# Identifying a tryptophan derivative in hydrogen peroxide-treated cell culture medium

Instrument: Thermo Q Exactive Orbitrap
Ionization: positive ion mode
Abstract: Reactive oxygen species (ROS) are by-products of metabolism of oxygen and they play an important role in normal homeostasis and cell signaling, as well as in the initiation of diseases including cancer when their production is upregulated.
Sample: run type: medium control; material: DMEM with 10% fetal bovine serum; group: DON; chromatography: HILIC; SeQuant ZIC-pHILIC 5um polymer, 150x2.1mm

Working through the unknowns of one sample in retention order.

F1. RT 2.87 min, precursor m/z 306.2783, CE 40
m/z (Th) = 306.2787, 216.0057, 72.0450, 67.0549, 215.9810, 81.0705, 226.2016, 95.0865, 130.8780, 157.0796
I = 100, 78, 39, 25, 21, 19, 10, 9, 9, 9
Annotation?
Best ion formula, uncertain: C20H36NO+.

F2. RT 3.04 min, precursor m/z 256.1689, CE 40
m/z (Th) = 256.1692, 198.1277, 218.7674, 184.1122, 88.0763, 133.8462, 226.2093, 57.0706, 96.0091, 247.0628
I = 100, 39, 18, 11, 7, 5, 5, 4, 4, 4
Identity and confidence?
Best ion formula, uncertain: C17H22NO+. Estimated probability 0.89.
Peak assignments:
- 57.0706 C4H9+
- 88.0763 C4H10NO+
- 184.1122 C13H14N+ loss of C4H8O
- 198.1277 C14H16N+ loss of C3H6O
- 256.1692 precursor

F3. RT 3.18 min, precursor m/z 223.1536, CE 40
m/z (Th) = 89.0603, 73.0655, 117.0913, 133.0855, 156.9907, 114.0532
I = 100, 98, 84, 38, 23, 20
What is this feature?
Likely 3,6,9,12-Tetraoxatetradecan-1-ol, CCOCCOCCOCCOCCO (C10H22O5, [M+H]+). Likely class: Organooxygen compounds. Estimated probability 0.80.
Possible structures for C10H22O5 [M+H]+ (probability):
- 3,6,9,12-Tetraoxatetradecan-1-ol, CCOCCOCCOCCOCCO, p=80%
- none of these, p=20%
Peak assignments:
- 73.0655 C4H9O+
- 89.0603 C4H9O2+
- 117.0913 C6H13O2+
- 133.0855 C6H13O3+ loss of C4H10O2

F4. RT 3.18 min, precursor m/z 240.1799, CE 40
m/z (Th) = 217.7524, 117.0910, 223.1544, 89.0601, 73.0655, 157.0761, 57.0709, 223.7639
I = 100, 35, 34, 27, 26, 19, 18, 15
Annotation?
Ion formula C10H26NO5+; adduct and structure open. This ion alone may not settle the call. Estimated probability 0.98.
Peak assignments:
- 57.0709 C4H9+
- 73.0655 C4H9O+
- 89.0601 C4H9O2+
- 117.0910 C6H13O2+
- 223.1544 C10H23O5+ loss of NH3

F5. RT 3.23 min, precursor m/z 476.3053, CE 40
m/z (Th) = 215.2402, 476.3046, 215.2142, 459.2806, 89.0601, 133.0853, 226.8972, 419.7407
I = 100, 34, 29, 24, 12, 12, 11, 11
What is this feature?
Mass differences fit NH3 to 459.2806. No confident formula. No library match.

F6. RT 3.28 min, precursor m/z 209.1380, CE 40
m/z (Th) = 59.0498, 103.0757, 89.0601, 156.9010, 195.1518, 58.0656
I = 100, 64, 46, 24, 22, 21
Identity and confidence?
Likely COCCOCCOCCOCCO (C9H20O5, [M+H]+). Likely class: Organooxygen compounds. Estimated probability 0.80.
Possible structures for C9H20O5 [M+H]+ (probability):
- COCCOCCOCCOCCO, p=80%
- none of these, p=20%
Peak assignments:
- 59.0498 C3H7O+
- 89.0601 C4H9O2+
- 103.0757 C5H11O2+

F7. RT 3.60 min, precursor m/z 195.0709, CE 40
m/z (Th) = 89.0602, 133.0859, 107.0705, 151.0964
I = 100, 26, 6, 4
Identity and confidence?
No confident formula. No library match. The spectrum may be mixed.

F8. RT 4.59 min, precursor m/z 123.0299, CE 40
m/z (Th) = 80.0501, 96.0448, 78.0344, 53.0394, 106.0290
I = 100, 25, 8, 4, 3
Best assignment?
No confident formula. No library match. The spectrum may be mixed.

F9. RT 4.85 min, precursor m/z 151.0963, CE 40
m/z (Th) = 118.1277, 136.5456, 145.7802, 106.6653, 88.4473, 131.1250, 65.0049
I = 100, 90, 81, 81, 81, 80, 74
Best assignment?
Best ion formula, uncertain: C6H15O4+. Much of the strong signal is not assigned to this ion.

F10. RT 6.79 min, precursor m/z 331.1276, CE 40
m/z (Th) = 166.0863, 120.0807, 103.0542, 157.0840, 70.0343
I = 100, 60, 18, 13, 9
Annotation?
Candidate ion formulas, none certain: C17H19N2O5+ 0.31. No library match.

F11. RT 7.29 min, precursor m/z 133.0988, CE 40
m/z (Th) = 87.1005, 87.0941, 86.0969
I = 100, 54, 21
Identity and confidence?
Mass differences fit CH2O2 to 87.0941. No confident formula. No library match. The spectrum may be mixed.

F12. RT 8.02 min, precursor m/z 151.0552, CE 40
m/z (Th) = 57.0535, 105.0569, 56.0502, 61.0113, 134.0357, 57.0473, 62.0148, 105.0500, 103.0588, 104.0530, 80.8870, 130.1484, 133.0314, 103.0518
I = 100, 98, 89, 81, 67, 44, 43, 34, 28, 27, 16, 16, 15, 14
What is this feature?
Mass differences fit CH2O2 to 105.0500. No confident formula. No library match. The spectrum may be mixed.

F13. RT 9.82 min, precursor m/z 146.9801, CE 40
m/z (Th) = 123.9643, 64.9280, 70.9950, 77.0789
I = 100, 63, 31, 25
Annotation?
Reads as inorganic or metal-containing ion. Estimated probability 0.65.

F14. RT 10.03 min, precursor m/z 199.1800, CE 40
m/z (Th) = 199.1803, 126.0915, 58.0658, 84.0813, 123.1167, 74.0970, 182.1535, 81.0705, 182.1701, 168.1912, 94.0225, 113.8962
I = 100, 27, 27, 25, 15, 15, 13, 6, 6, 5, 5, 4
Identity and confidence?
Likely N-(2,2,6,6-tetramethylpiperidin-4-yl)acetamide, CC(=O)NC1CC(C)(C)NC(C)(C)C1 (C11H22N2O, [M+H]+). Estimated probability 0.74.
Possible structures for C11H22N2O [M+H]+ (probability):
- N-(2,2,6,6-tetramethylpiperidin-4-yl)acetamide, CC(=O)NC1CC(C)(C)NC(C)(C)C1, p=74%
- none of these, p=26%
Peak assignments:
- 58.0658 C3H8N+
- 74.0970 C4H12N+
- 81.0705 C6H9+
- 84.0813 C5H10N+ tetrahydropyridinium (piperidine type)
- 123.1167 C9H15+ loss of C2H8N2O
- 126.0915 C7H12NO+ loss of C4H11N
- 182.1535 C11H20NO+ loss of NH3
- 199.1803 precursor

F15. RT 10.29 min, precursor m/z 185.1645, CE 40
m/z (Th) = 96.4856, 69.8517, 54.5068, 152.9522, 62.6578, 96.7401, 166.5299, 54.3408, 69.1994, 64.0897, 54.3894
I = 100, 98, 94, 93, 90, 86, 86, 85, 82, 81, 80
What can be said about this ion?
Ion formula C10H21N2O+; adduct and structure open. This scan alone may not settle the call. Much of the strong signal is not assigned to this ion.

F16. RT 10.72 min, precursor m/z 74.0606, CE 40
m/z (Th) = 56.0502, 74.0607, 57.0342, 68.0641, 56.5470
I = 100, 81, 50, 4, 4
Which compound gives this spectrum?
Best ion formula, uncertain: C3H8NO+. Estimated probability 0.54.
Possible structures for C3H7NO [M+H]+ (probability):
- N-Methylacetamide, CNC(C)=O, p=7%
- Propanamide, CCC(N)=O, p=6%
- 2-aminoprop-2-en-1-ol, C=C(N)CO, p=5%
- 3-aminoprop-2-en-1-ol, NC=CCO, p=5%
- 1-(methylideneamino)ethanol, C=NC(C)O, p=4%
- none of these, p=73%
Peak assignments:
- 56.0502 C3H6N+ loss of H2O
- 57.0342 C3H5O+ loss of NH3
- 74.0607 precursor

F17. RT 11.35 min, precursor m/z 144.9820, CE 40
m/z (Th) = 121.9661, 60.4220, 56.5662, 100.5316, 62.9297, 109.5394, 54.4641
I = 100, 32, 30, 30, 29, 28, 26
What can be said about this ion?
Reads as inorganic or metal-containing ion. Estimated probability 0.80.

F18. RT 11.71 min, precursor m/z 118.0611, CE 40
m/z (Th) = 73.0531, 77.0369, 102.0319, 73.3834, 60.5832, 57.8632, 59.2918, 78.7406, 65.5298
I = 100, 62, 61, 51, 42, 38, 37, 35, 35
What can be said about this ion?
Ion formula C3H8N3O2+; adduct and structure open. This scan alone may not settle the call. Much of the strong signal is not assigned to this ion.

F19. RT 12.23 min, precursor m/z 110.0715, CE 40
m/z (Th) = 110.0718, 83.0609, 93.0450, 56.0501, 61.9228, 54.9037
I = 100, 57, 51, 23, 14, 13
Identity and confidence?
C5H8N3+; most likely C5H7N3 as [M+H]+. No structure assigned. Estimated probability 0.89.
Peak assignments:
- 56.0501 C3H6N+ loss of C2H2N2
- 83.0609 C4H7N2+ loss of HCN
- 93.0450 C5H5N2+ loss of NH3
- 110.0718 precursor

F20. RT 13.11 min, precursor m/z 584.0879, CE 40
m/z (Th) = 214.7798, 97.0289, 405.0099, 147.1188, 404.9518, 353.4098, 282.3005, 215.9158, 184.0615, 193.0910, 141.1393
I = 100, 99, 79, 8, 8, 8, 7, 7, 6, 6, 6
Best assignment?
Best ion formula, uncertain: C15H28N3O17P2+. Likely class: Pyrimidine nucleotides. Estimated probability 0.86.
Peak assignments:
- 97.0289 C5H5O2+
- 141.1393 C8H17N2+
- 184.0615 C8H10NO4+
- 405.0099 C9H15N2O12P2+

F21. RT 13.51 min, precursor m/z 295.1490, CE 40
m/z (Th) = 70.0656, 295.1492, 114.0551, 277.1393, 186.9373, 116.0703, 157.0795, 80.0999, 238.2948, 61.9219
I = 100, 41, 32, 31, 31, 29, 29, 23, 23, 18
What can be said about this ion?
Mass differences fit H2O to 277.1393. Candidate ion formulas, none certain: C11H23N2O7+ 0.70. Top candidate: [M+H]+ of C11H22N2O7. Assuming C11H23N2O7+: peaks explained: 277.1393 C11H21N2O6+, 116.0703 C5H10NO2+, 114.0551 C5H8NO2+, 70.0656 C4H8N+. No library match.

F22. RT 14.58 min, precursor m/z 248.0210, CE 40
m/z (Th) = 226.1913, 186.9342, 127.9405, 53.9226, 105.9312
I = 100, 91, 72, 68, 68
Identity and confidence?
Reads as inorganic or metal-containing ion. Estimated probability 0.65.

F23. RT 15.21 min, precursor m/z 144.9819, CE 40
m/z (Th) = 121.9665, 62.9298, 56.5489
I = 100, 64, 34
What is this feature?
Reads as inorganic or metal-containing ion. Estimated probability 0.80.

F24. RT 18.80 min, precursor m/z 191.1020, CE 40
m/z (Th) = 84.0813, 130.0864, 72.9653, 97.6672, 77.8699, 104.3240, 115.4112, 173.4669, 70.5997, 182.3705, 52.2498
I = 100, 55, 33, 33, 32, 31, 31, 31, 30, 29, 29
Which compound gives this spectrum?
Ion formula C7H15N2O4+; adduct and structure open. Much of the strong signal is not assigned to this ion.

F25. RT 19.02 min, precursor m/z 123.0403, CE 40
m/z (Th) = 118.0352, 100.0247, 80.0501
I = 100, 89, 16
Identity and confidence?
Reads as magnesium adduct ion (MgC4H7N2O+). Estimated probability 0.90.
